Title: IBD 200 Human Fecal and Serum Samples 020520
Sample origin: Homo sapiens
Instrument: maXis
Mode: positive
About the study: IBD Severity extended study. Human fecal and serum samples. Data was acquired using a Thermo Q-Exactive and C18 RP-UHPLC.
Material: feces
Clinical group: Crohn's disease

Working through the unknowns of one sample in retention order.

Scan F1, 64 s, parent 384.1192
strong (>30%): 107.047 114.035 160.040 [C9H6NO2+] 189.066 [C10H9N2O2+]
medium (5-30%): 87.025 113.032 115.019 119.047 122.058 126.034 128.051 134.057 136.073 143.061 [C9H7N2+] 146.057 148.073 161.042 162.052 [C4H8N3O4+] 163.084 174.055 [C10H8NO2+] 183.056 [C11H7N2O+] 190.070 191.078 217.058 243.110 277.098 [C14H17N2O2S+] 305.093 [C15H17N2O3S+] 323.103 [C15H19N2O4S+]
Assignment: [M+H]+ of C16H21N3O6S; a weak lead is amoxicilloic acid, CC1(C)SC(C(NC(=O)C(N)c2ccc(O)cc2)C(=O)O)NC1C(=O)O or something close to it.
Chance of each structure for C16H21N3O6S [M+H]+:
amoxicilloic acid, CC1(C)SC(C(NC(=O)C(N)c2ccc(O)cc2)C(=O)O)NC1C(=O)O, p=0.59
other, p=0.41

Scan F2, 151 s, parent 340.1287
strong (>30%): 107.048 114.035 160.040 [C9H6NO2+] 189.067 [C10H9N2O2+]
medium (5-30%): 69.044 [C3H5N2+] 87.025 108.050 115.018 121.064 [C8H9O+] 122.057 126.035 128.052 [C6H10NS+] 136.073 143.062 162.037 [C9H8NS+] 163.084 174.052 [C5H8N3O4+] 191.080 [C10H11N2O2+] 252.063 277.098 [C14H17N2O2S+]
weak (<5%): 95.052 115.047 133.025 [C3H5N2O4+] 148.072 149.008 229.064 305.092 [C15H17N2O3S+]
Assignment: Tentatively CC1(C)SC(CNC(=O)C(N)c2ccc(O)cc2)NC1C(=O)O (C15H21N3O4S, [M+H]+). Class: Carboxylic acids and derivatives.
Chance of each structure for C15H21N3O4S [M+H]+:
CC1(C)SC(CNC(=O)C(N)c2ccc(O)cc2)NC1C(=O)O, p=0.61
other, p=0.39

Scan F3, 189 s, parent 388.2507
strong (>30%): 89.058 [C4H9O2+ from *CCOCCO] 133.084
medium (5-30%): 150.891
Assignment: [M+NH4]+ of C16H34O9, probably Octaethylene glycol, OCCOCCOCCOCCOCCOCCOCCOCCO.
Chance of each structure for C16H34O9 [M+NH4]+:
Octaethylene glycol, OCCOCCOCCOCCOCCOCCOCCOCCO, p=0.80
other, p=0.20

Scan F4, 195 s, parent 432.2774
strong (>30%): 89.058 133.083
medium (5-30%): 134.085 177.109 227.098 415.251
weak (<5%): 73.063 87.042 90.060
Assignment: [M+NH4]+ of C18H38O10, probably Nonaethylene glycol, OCCOCCOCCOCCOCCOCCOCCOCCOCCO. Much of the strong signal is not assigned to this ion.

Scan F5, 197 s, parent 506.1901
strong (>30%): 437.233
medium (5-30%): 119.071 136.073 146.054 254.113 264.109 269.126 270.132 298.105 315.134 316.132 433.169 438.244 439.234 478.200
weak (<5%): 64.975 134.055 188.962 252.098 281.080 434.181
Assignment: Tentative composition C27H28N3O7+. A better scan would help confirm this. Much of the strong signal is not assigned to this ion.

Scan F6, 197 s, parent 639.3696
strong (>30%): 213.121
medium (5-30%): 157.132 185.123 201.093 214.127 [C8H16N5O2+] 314.169 315.176 411.223 471.253 622.028
Assignment: Ion C30H51N6O9+, likely [M+H]+ of C30H50N6O9; structure open.

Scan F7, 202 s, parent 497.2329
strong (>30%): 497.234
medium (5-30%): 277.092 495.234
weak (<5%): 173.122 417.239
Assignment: Tentative composition C20H42KO11+. Another ion of the same compound would help confirm this.

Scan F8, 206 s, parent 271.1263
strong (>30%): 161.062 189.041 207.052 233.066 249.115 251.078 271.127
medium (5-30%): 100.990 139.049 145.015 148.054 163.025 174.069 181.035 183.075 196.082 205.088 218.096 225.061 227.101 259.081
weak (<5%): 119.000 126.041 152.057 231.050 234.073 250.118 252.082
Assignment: Likely calcium adduct ion: CaC9H24N2O3Na+.

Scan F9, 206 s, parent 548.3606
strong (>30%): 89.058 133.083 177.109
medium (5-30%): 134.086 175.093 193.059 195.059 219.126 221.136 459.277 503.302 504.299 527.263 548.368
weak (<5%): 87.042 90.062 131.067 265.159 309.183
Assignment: Tentative composition C24H54NO12+. A better scan would help confirm this. Much of the strong signal is not assigned to this ion.

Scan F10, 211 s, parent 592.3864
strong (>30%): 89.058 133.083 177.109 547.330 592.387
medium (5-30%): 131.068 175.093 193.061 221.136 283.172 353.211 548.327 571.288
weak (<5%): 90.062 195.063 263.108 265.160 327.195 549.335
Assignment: Tentative composition C26H58NO13+. A better scan would help confirm this. Much of the strong signal is not assigned to this ion.

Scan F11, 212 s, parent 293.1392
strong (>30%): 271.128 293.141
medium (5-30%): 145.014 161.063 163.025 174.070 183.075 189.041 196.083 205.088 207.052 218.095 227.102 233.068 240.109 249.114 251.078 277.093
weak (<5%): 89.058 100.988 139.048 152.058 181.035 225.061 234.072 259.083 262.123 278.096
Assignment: Likely calcium adduct ion: CaC15H25O3+.

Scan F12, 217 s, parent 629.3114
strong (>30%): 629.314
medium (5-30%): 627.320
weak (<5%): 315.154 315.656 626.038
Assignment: Tentative composition C26H54KO14+. Another ion of the same compound would help confirm this.

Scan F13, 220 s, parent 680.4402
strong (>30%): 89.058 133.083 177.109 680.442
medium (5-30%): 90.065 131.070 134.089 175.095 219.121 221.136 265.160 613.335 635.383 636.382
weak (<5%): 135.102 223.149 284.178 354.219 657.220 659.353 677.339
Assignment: Tentative composition C30H66NO15+.

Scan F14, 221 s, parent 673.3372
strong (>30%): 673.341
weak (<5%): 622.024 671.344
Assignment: Tentative composition C28H58KO15+. Another ion of the same compound would help confirm this.

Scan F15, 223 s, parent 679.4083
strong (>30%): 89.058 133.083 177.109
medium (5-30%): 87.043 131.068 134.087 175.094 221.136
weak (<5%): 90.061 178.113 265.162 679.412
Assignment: Tentative composition C30H63O16+. A better scan would help confirm this. Much of the strong signal is not assigned to this ion.

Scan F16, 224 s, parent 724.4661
strong (>30%): 89.058 [C4H9O2+] 133.084 177.110 724.470 [C32H70NO16+ precursor]
medium (5-30%): 87.043 [C4H7O2+] 90.063 117.088 131.069 [C6H11O3+] 134.086 175.095 [C8H15O4+] 178.113 179.117 221.135 265.163 [C12H25O6+] 657.373 679.409 [C30H63O16+] 703.368
weak (<5%): 219.124 223.146 327.200 [C14H31O8+] 680.421 701.399 704.367 720.378 721.372
Assignment: Tentative composition C32H70NO16+.
Chance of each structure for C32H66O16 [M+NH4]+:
OCCOCCOCCOCCOCCOCCOCCOCCCCOCCOCCOCCOCCOCCOCCOCCO (in silico), p=0.11
CCOCCOCCOCCOCCOCCOCCOCCOCCOCCOCCOCCOCCOCCOCCOCCO, p=0.04
other, p=0.85

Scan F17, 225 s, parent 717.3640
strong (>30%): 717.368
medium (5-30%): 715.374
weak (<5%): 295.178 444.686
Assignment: Tentative composition C30H62KO16+. Another ion of the same compound would help confirm this.

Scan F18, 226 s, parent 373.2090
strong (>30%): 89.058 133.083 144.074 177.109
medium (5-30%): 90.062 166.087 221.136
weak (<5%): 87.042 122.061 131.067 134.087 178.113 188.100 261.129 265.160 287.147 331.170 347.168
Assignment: Likely magnesium adduct ion: MgC17H35NO4S+.

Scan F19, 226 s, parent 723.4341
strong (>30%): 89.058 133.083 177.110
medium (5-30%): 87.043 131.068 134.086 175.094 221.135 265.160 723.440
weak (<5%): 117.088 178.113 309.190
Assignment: Tentative composition C32H67O17+. A better scan would help confirm this. Much of the strong signal is not assigned to this ion.
